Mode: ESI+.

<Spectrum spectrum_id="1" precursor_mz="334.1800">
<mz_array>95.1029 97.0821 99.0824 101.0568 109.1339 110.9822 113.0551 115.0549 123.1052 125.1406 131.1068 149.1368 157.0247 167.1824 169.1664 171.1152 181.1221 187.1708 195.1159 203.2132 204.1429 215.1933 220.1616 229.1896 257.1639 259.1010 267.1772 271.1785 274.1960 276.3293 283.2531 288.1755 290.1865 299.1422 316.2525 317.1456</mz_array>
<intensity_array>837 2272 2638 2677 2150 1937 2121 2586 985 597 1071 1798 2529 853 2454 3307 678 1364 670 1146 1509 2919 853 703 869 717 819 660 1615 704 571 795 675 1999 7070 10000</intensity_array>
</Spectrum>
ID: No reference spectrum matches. No formula scored well. Precursor loses H2O + NH3 to 299.1422. By mass alone: 131.1068 C7H15O2+. tR 990 s.

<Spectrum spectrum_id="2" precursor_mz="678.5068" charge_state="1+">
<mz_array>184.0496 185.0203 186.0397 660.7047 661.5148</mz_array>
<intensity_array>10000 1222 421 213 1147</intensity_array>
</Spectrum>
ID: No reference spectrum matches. Tentative formulas, best first: C36H73NO8P+ (score 0.09, explains 68%). tR 962 s.

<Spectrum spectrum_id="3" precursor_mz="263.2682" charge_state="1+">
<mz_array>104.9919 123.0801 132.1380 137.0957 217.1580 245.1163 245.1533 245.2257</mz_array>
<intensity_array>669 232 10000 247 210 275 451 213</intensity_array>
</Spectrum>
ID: Tentative composition C14H35N2O2+. tR 908 s.
Peaks: 132.1380 = C7H18NO+

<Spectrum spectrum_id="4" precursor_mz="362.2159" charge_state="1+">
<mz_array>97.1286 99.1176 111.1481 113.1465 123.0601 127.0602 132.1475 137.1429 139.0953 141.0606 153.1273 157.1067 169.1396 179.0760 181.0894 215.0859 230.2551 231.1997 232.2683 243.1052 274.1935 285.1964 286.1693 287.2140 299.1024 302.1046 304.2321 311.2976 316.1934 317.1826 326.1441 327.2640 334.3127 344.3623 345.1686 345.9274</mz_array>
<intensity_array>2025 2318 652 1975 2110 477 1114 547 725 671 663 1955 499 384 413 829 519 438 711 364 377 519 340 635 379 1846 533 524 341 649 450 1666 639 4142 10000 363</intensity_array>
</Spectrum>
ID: The ion is C17H32NO7+. A better scan would help confirm this. Some main peaks are unassigned, so the spectrum may be mixed. tR 945 s.

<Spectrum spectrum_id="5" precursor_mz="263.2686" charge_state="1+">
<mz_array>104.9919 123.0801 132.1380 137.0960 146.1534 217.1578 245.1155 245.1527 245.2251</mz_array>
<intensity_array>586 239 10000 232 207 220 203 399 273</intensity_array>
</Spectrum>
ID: Tentative composition C14H35N2O2+. tR 950 s.
Peaks: 132.1380 = C7H18NO+

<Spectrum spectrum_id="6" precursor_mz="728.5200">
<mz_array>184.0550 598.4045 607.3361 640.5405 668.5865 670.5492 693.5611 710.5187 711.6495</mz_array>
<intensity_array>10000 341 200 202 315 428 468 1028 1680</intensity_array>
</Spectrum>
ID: Tentative composition C40H75NO8P+. A better scan would help confirm this. Some main peaks are unassigned, so the spectrum may be mixed. tR 927 s.

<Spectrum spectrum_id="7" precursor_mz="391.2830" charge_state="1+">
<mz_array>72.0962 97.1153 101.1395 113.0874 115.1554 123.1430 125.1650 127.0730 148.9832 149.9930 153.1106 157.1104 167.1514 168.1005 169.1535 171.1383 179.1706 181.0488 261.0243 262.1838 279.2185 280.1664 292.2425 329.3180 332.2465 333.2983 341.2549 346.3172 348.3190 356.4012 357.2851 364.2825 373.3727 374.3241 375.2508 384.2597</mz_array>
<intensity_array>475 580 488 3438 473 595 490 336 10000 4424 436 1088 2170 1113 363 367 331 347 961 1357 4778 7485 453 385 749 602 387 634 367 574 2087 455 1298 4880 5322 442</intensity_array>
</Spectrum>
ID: Tentative composition C24H39O4+. A better scan would help confirm this. Some main peaks are unassigned, so the spectrum may be mixed. tR 940 s.

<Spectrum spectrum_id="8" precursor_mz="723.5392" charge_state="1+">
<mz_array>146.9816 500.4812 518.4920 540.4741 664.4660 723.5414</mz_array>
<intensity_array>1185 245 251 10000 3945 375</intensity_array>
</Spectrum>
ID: Tentatively the lipid SM 34:2;O2 (C39H77N2O6P, [M+Na]+). tR 991 s.
Peaks: 146.9816 = C2H5NaO4P+ | 664.4660 = C36H68NNaO6P+ loss of C3H9N | 723.5414 = C39H77N2NaO6P+ precursor

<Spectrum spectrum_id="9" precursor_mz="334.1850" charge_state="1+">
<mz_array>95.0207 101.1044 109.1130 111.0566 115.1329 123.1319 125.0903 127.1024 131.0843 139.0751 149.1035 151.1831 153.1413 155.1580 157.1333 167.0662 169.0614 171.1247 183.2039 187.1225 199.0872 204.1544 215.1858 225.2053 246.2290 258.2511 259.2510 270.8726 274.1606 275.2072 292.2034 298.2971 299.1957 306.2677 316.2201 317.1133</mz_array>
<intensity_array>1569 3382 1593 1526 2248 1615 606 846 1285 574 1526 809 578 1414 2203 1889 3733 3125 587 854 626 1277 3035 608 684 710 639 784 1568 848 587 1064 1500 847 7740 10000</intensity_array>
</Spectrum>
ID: Tentative composition C15H28NO7+. A better scan would help confirm this. Some main peaks are unassigned, so the spectrum may be mixed. tR 932 s.

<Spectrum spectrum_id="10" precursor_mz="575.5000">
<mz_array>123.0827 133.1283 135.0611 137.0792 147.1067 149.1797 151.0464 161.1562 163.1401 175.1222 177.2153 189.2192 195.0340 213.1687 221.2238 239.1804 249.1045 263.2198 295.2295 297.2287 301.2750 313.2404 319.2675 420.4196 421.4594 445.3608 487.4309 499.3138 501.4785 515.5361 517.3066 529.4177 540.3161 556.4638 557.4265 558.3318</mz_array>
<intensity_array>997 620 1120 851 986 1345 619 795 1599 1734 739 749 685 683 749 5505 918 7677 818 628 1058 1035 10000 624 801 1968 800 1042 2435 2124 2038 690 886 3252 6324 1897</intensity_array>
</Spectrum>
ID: Tentative composition C37H67O4+. A better scan would help confirm this. tR 921 s.

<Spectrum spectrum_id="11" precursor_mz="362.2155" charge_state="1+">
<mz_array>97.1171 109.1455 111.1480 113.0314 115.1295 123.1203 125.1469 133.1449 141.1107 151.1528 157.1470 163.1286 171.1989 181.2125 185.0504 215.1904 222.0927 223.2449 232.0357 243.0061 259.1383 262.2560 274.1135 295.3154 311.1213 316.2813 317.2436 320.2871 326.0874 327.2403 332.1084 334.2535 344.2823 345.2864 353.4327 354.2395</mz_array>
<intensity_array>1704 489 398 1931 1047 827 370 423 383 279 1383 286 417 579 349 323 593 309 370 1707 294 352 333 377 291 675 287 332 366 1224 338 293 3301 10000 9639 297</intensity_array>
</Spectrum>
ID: The ion is C17H32NO7+. A better scan would help confirm this. Some main peaks are unassigned, so the spectrum may be mixed. tR 987 s.

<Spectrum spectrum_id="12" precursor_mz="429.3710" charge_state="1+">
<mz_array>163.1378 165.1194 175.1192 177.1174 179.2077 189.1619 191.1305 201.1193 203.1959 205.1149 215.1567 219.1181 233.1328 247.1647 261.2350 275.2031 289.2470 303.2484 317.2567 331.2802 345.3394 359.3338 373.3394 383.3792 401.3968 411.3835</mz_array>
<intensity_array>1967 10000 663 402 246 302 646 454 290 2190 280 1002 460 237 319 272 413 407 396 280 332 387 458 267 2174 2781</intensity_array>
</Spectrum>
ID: The ion is C29H49O2+. A better scan would help confirm this. Some main peaks are unassigned, so the spectrum may be mixed. tR 961 s.

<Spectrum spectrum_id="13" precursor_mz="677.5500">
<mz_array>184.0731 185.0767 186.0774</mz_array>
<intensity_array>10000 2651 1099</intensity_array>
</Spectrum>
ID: Reads as inorganic or metal-containing ion. A better scan would help confirm this. tR 958 s.

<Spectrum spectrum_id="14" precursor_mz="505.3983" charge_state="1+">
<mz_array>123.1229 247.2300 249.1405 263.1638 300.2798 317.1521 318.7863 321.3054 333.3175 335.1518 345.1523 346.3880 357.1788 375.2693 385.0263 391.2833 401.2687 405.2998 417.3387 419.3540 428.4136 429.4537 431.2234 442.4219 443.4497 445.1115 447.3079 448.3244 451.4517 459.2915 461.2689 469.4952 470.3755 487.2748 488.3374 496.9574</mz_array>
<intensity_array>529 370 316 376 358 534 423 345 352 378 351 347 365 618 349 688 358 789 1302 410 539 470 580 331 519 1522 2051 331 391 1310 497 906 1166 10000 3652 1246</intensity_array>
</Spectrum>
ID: Tentative composition C30H53N2O4+. A better scan would help confirm this. Some main peaks are unassigned, so the spectrum may be mixed. tR 911 s.

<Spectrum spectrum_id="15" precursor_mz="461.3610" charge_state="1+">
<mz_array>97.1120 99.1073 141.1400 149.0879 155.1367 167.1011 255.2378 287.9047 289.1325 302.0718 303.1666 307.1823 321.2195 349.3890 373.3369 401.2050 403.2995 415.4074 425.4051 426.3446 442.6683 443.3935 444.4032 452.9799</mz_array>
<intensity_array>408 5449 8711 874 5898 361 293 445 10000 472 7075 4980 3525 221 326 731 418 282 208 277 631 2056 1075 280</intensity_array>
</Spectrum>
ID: The ion is C29H49O4+. A better scan would help confirm this. Some main peaks are unassigned, so the spectrum may be mixed. tR 983 s.

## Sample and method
MS platform: LTQ Velos ETD
This injection: method: LC-MS/MS lipidomics, positive mode; run type: pooled QC
Data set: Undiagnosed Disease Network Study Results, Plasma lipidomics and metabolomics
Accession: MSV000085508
